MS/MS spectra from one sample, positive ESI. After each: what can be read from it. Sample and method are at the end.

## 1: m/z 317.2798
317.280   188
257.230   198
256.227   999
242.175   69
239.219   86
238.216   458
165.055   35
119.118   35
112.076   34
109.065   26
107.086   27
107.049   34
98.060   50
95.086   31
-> Ranked ion formulas (unconfirmed): C17H37N2O3+ (81% of fragment height). Top candidate: [M+H]+ of C17H36N2O3. Assuming C17H37N2O3+: fragments: 256.227 C15H30NO2+, 238.216 C15H28NO+, 98.060 C5H8NO+. RT = 3.4 min

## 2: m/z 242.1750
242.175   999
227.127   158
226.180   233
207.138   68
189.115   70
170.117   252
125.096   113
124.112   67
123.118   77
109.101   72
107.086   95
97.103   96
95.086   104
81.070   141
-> Tentative composition C13H24NO3+. Confidence 0.78. RT = 3.4 min.
Peaks: 242.175 = C13H24NO3+ precursor; 207.138 = C13H19O2+ loss of H2O + NH3; 170.117 = C9H16NO2+ loss of C4H8O; 109.101 = C8H13+; 107.086 = C8H11+; 95.086 = C7H11+; 81.070 = C6H9+

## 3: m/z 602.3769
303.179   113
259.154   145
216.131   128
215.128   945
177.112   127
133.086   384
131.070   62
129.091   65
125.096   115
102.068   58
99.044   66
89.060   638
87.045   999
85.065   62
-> Likely formula C27H52O13 ([M+NH4]+, ion C27H56NO13+). This scan alone may not settle the call. Confidence 0.81. RT = 3.5 min.
Ranked candidates for C27H52O13 [M+NH4]+: O=C(O)CCCCCCCC(=O)OCCOCCOCCOCCOCCOCCOCCOCCOCCO (in silico), p=0.12; O=C(CCCCCCCC(=O)OCCOCCOCCOCCOCCO)OCCOCCOCCOCCO (in silico), p=0.06; not listed, p=0.82
Peaks: 303.179 = C15H27O6+; 259.154 = C13H23O5+; 215.128 = C11H19O4+; 177.112 = C8H17O4+; 133.086 = C6H13O3+; 131.070 = C6H11O3+; 129.091 = C7H13O2+; 99.044 = C5H7O2+; 89.060 = C4H9O2+; 87.045 = C4H7O2+; 85.065 = C5H9O+

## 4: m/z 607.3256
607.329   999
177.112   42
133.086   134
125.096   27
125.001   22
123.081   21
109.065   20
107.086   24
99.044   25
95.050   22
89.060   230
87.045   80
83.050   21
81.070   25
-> Ranked ion formulas (unconfirmed): C36H47O8+ (84% of fragment height). Top candidate: [M+H]+ of C36H46O8. Assuming C36H47O8+: assigned ions: 109.065 C7H9O+, 107.086 C8H11+, 99.044 C5H7O2+, 95.050 C6H7O+, 87.045 C4H7O2+, 81.070 C6H9+. RT = 3.5 min

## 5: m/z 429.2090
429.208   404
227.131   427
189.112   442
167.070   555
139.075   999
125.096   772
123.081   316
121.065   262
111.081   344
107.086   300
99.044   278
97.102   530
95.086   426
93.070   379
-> Fragments with one fitting formula: 121.065 C8H9O+, 111.081 C7H11O+, 107.086 C8H11+, 99.044 C5H7O2+, 97.102 C7H13+, 95.086 C7H11+, 93.070 C7H9+. RT = 3.5 min

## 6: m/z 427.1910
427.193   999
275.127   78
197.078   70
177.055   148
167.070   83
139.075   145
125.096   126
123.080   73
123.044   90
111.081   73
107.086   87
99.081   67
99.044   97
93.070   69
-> Fragments with one fitting formula: 123.044 C7H7O2+, 111.081 C7H11O+, 107.086 C8H11+, 99.081 C6H11O+, 99.044 C5H7O2+, 93.070 C7H9+. RT = 3.5 min

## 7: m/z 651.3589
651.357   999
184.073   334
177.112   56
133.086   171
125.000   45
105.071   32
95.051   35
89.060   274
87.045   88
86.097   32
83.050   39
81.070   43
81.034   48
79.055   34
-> Fragments with one fitting formula: 133.086 C6H13O3+, 89.060 C4H9O2+, 87.045 C4H7O2+, 86.097 C5H12N+, 83.050 C5H7O+, 81.070 C6H9+, 81.034 C5H5O+, 79.055 C6H7+. Often a marker: 133.086 (polyethylene glycol unit), 89.060 (polyethylene glycol unit); isomers are possible. RT = 3.5 min

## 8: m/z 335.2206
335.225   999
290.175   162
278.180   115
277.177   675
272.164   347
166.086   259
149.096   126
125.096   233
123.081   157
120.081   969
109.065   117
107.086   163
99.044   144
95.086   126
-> Fragments with one fitting formula: 149.096 C10H13O+, 120.081 C8H10N+, 109.065 C7H9O+, 107.086 C8H11+, 99.044 C5H7O2+, 95.086 C7H11+. Often a marker: 120.081 (phenylalanine immonium); isomers are possible. RT = 3.5 min

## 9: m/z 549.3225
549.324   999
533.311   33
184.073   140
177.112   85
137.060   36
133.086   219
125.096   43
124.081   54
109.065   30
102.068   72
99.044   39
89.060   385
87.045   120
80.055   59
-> Fragments with one fitting formula: 133.086 C6H13O3+, 109.065 C7H9O+, 99.044 C5H7O2+, 89.060 C4H9O2+, 87.045 C4H7O2+. Often a marker: 133.086 (polyethylene glycol unit), 89.060 (polyethylene glycol unit); isomers are possible. RT = 3.6 min

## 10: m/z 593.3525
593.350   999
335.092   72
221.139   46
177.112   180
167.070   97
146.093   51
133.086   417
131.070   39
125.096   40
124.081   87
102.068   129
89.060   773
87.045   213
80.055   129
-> Likely formula C27H54O12 ([M+Na]+, ion C27H54NaO12+). This ion alone may not settle the call. Confidence 0.78. RT = 3.7 min.
Peaks: 593.350 = C27H54NaO12+ precursor; 221.139 = C10H21O5+; 177.112 = C8H17O4+; 167.070 = C9H11O3+; 133.086 = C6H13O3+; 131.070 = C6H11O3+; 89.060 = C4H9O2+; 87.045 = C4H7O2+

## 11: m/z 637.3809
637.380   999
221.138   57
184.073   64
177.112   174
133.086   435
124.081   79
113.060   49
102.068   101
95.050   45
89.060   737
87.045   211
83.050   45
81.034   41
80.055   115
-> Ranked ion formulas (unconfirmed): C31H57O13+ (90% of fragment height). Fragments with one fitting formula: 133.086 C6H13O3+, 113.060 C6H9O2+, 95.050 C6H7O+, 89.060 C4H9O2+, 87.045 C4H7O2+, 83.050 C5H7O+, 81.034 C5H5O+. Often a marker: 133.086 (polyethylene glycol unit), 89.060 (polyethylene glycol unit); isomers are possible. RT = 3.7 min

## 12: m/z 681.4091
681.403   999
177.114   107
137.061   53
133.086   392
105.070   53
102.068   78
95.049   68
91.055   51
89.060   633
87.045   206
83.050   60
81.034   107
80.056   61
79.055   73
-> Fragments with one fitting formula: 133.086 C6H13O3+, 105.070 C8H9+, 95.049 C6H7O+, 91.055 C7H7+, 89.060 C4H9O2+, 87.045 C4H7O2+, 83.050 C5H7O+, 81.034 C5H5O+, 79.055 C6H7+. Often a marker: 133.086 (polyethylene glycol unit), 89.060 (polyethylene glycol unit); isomers are possible. RT = 3.7 min

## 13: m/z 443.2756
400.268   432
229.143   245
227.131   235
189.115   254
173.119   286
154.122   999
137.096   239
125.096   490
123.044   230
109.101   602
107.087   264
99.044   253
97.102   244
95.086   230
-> Tentative composition C25H40NaO5+. This spectrum alone may not be enough to confirm it. Confidence 0.51. RT = 3.7 min.
Peaks: 229.143 = C12H21O4+; 137.096 = C9H13O+; 123.044 = C7H7O2+; 109.101 = C8H13+; 99.044 = C5H7O2+; 97.102 = C7H13+; 95.086 = C7H11+

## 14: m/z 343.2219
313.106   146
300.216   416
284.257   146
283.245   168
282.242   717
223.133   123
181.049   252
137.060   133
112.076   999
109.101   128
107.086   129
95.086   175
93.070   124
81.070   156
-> Tentative composition C17H31N2O5+. This scan alone may not settle the call. Confidence 0.70. RT = 3.7 min.
Peaks: 300.216 = C16H30NO4+ loss of HNCO; 223.133 = C13H19O3+; 181.049 = C9H9O4+; 137.060 = C8H9O2+; 112.076 = C6H10NO+; 109.101 = C8H13+; 107.086 = C8H11+; 95.086 = C7H11+; 93.070 = C7H9+; 81.070 = C6H9+

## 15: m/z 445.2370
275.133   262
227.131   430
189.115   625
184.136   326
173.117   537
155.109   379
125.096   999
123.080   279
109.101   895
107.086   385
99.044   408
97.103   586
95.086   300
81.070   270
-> Ranked ion formulas (unconfirmed): C21H37N2O6S+ (84% of fragment height). Fragments with one fitting formula: 173.117 C9H17O3+, 109.101 C8H13+, 107.086 C8H11+, 99.044 C5H7O2+, 95.086 C7H11+, 81.070 C6H9+. RT = 3.7 min

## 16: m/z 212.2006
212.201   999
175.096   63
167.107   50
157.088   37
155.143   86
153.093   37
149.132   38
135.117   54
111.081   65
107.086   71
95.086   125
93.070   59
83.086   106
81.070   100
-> Likely formula C13H25NO ([M+H]+, ion C13H26NO+). Confidence 0.73. RT = 3.8 min.
Peaks: 212.201 = C13H26NO+ precursor; 155.143 = C10H19O+ loss of C3H7N; 149.132 = C11H17+ loss of C2H9NO; 135.117 = C10H15+ loss of C3H11NO; 111.081 = C7H11O+; 107.086 = C8H11+; 95.086 = C7H11+; 93.070 = C7H9+; 83.086 = C6H11+; 81.070 = C6H9+

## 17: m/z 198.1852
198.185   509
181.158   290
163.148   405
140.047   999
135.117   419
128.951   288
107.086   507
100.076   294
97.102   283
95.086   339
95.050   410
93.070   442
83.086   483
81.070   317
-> Likely formula C12H23NO ([M+H]+, ion C12H24NO+). Confidence 0.80. RT = 3.8 min.
Peaks: 198.185 = C12H24NO+ precursor; 181.158 = C12H21O+ loss of NH3; 163.148 = C12H19+ loss of H2O + NH3; 135.117 = C10H15+ loss of C2H9NO; 107.086 = C8H11+ loss of C4H13NO; 100.076 = C5H10NO+ loss of C7H14; 97.102 = C7H13+; 95.086 = C7H11+; 95.050 = C6H7O+; 93.070 = C7H9+; 83.086 = C6H11+; 81.070 = C6H9+

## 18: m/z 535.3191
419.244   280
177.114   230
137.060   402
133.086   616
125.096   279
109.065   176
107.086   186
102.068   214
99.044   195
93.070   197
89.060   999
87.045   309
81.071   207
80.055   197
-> Ranked ion formulas (unconfirmed): C30H48O6P+ (83% of fragment height). Fragments with one fitting formula: 133.086 C6H13O3+, 109.065 C7H9O+, 107.086 C8H11+, 99.044 C5H7O2+, 93.070 C7H9+, 89.060 C4H9O2+, 87.045 C4H7O2+, 81.071 C6H9+. Often a marker: 133.086 (polyethylene glycol unit), 89.060 (polyethylene glycol unit); isomers are possible. RT = 3.8 min

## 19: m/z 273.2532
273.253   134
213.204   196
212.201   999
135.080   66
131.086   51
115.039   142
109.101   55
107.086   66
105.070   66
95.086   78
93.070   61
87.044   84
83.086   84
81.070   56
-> Tentative composition C15H33N2O2+. This scan alone may not settle the call. Confidence 0.78. RT = 3.9 min.
Peaks: 273.253 = C15H33N2O2+ precursor; 212.201 = C13H26NO+ loss of C2H7NO; 135.080 = C9H11O+; 131.086 = C10H11+; 109.101 = C8H13+; 107.086 = C8H11+; 105.070 = C8H9+; 95.086 = C7H11+; 93.070 = C7H9+; 87.044 = C4H7O2+; 83.086 = C6H11+; 81.070 = C6H9+

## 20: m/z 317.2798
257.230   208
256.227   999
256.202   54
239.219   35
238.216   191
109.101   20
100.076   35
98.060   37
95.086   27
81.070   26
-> Ranked ion formulas (unconfirmed): C17H37N2O3+ (72% of fragment height). RT = 3.9 min

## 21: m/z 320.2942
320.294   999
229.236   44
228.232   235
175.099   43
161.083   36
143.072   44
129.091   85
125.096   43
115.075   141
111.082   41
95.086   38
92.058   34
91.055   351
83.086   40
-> Likely formula C21H38NO ([M]+, ion C21H38NO+). Confidence 0.88. RT = 3.9 min.
Ranked candidates for C21H38NO [M]+: benzyl-(12-hydroxydodecyl)-dimethylazanium, C[N+](C)(CCCCCCCCCCCCO)Cc1ccccc1, p=0.30; benzyl-(2-hydroxydodecyl)-dimethylazanium, CCCCCCCCCCC(O)C[N+](C)(C)Cc1ccccc1, p=0.11; not listed, p=0.59
Peaks: 320.294 = C21H38NO+ precursor; 228.232 = C14H30NO+ loss of C7H8; 95.086 = C7H11+; 91.055 = C7H7+; 83.086 = C6H11+

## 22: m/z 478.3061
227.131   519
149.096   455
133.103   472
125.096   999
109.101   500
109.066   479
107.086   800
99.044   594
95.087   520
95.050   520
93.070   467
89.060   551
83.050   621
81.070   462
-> Fragments with one fitting formula: 109.101 C8H13+, 107.086 C8H11+, 99.044 C5H7O2+, 95.050 C6H7O+, 93.070 C7H9+, 89.060 C4H9O2+, 83.050 C5H7O+, 81.070 C6H9+. Often a marker: 89.060 (polyethylene glycol unit); isomers are possible. RT = 3.9 min

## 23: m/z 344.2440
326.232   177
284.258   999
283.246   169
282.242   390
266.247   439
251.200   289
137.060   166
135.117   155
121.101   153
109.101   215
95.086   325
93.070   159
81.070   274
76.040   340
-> Likely formula C18H33NO5 ([M+H]+, ion C18H34NO5+). Confidence 0.77. RT = 4.0 min.
Peaks: 326.232 = C18H32NO4+ loss of H2O; 282.242 = C17H32NO2+ loss of CH2O3; 266.247 = C17H32NO+ loss of CH2O4; 251.200 = C16H27O2+ loss of C2H7NO3; 137.060 = C8H9O2+; 135.117 = C10H15+; 121.101 = C9H13+; 109.101 = C8H13+; 95.086 = C7H11+; 93.070 = C7H9+; 81.070 = C6H9+; 76.040 = C2H6NO2+

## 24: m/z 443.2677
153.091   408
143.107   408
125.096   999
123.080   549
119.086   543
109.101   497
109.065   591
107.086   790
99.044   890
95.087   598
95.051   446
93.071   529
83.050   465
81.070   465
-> Fragments with one fitting formula: 143.107 C8H15O2+, 119.086 C9H11+, 109.101 C8H13+, 109.065 C7H9O+, 107.086 C8H11+, 99.044 C5H7O2+, 83.050 C5H7O+, 81.070 C6H9+. RT = 4.0 min

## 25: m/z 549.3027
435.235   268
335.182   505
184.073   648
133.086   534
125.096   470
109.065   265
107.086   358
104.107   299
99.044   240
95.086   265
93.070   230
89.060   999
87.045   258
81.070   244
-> Fragments with one fitting formula: 133.086 C6H13O3+, 109.065 C7H9O+, 107.086 C8H11+, 104.107 C5H14NO+, 99.044 C5H7O2+, 95.086 C7H11+, 93.070 C7H9+, 89.060 C4H9O2+, 87.045 C4H7O2+, 81.070 C6H9+. Often a marker: 133.086 (polyethylene glycol unit), 104.107 (choline), 89.060 (polyethylene glycol unit); isomers are possible. RT = 4.0 min

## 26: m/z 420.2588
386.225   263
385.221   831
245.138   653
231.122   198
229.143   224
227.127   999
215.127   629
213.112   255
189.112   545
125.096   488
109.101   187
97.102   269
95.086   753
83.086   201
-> Tentative composition C20H38NO8+. RT = 4.0 min.
Peaks: 385.221 = C20H33O7+ loss of H2O + NH3; 245.138 = C12H21O5+; 229.143 = C12H21O4+; 227.127 = C12H19O4+; 215.127 = C11H19O4+; 213.112 = C11H17O4+; 189.112 = C9H17O4+; 109.101 = C8H13+; 97.102 = C7H13+; 95.086 = C7H11+; 83.086 = C6H11+

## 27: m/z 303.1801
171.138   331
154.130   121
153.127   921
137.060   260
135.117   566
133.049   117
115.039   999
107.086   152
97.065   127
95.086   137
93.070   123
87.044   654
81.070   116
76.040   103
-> Likely formula C15H26O6 ([M+H]+, ion C15H27O6+). Confidence 0.80. RT = 4.1 min.
Peaks: 171.138 = C10H19O2+; 153.127 = C10H17O+; 137.060 = C8H9O2+; 135.117 = C10H15+; 133.049 = C5H9O4+; 115.039 = C5H7O3+; 107.086 = C8H11+; 97.065 = C6H9O+; 95.086 = C7H11+; 93.070 = C7H9+; 87.044 = C4H7O2+; 81.070 = C6H9+

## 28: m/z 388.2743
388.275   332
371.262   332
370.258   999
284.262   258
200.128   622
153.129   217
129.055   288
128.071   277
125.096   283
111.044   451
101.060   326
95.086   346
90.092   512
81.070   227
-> Fragments with one fitting formula: 129.055 C6H9O3+, 128.071 C6H10NO2+, 111.044 C6H7O2+, 101.060 C5H9O2+, 95.086 C7H11+, 90.092 C4H12NO+, 81.070 C6H9+. RT = 4.2 min

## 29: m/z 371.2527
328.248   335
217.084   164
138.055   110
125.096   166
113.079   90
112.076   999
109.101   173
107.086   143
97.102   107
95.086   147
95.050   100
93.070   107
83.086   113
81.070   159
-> Ranked ion formulas (unconfirmed): C19H35N2O5+ (83% of fragment height). Top candidate: [M+H]+ of C19H34N2O5. Assuming C19H35N2O5+: peaks explained: 328.248 C18H34NO4+, 138.055 C7H8NO2+, 112.076 C6H10NO+, 109.101 C8H13+, 107.086 C8H11+, 97.102 C7H13+, 95.086 C7H11+, 95.050 C6H7O+, 93.070 C7H9+, 83.086 C6H11+, 81.070 C6H9+. Precursor loses HNCO to 328.248. RT = 4.3 min

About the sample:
Listed for the study as a whole: Homo sapiens, environmental samples
Acquired on: Orbitrap (Q-Exactive)
Preparation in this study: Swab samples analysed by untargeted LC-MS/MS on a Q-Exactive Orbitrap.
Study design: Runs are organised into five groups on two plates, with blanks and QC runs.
Sample: material: swab
Accession: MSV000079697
